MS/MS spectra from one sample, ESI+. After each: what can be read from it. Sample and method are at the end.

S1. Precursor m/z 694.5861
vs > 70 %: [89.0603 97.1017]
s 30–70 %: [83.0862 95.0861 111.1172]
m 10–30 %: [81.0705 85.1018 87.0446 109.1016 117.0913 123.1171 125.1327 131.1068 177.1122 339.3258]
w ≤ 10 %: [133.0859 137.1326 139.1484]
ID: Low-mass fragments fit 137.1326 C10H17+, 125.1327 C9H17+, 123.1171 C9H15+, 117.0913 C6H13O2+, 111.1172 C8H15+, 109.1016 C8H13+, 97.1017 C7H13+, 95.0861 C7H11+, 89.0603 C4H9O2+, 87.0446 C4H7O2+, 85.1018 C6H13+, 83.0862 C6H11+, 81.0705 C6H9+. Possible markers: 89.0603 (polyethylene glycol unit). Formula candidates: C38H80NO9+ 0.19. Retention 11.2 min.

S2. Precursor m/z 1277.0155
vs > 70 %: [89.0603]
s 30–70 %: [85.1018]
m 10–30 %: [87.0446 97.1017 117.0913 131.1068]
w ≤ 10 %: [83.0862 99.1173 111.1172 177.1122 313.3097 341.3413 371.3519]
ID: Low-mass fragments fit 117.0913 C6H13O2+, 111.1172 C8H15+, 97.1017 C7H13+, 89.0603 C4H9O2+, 87.0446 C4H7O2+, 85.1018 C6H13+, 83.0862 C6H11+. Possible markers: 89.0603 (polyethylene glycol unit). Retention 11.2 min.

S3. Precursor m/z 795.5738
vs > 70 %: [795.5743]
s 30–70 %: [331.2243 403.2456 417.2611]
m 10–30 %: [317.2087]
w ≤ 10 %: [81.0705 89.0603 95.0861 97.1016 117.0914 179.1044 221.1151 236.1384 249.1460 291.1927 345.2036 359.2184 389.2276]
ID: Low-mass fragments fit 117.0914 C6H13O2+, 97.1016 C7H13+, 95.0861 C7H11+, 89.0603 C4H9O2+, 81.0705 C6H9+. Retention 11.2 min.

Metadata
Organism: Mus musculus
Acquired on: Q Exactive
Study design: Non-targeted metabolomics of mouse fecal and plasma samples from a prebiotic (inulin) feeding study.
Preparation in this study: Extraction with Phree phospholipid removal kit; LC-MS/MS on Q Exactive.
Material: feces
Treatment: inulin prebiotic
Extract: Phree phospholipid removal kit
Project: Plasma and Fecal Samples
Keywords: metabolomics, plasma
Repository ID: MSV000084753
